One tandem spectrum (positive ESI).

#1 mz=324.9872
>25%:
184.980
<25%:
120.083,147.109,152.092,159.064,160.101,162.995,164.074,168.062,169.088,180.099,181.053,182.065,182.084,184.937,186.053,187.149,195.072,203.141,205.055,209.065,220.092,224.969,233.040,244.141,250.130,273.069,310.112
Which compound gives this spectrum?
Candidate ion formulas, none certain: C13H10ClN2O2S2+ (53% of fragment height). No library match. Elutes at 26 s.

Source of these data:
Source given for the study: animalia
Acquired on: maXis
Preparation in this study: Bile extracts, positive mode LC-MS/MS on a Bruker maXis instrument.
Method: positive mode LC-MS/MS, maXis
Material: bile
Dataset: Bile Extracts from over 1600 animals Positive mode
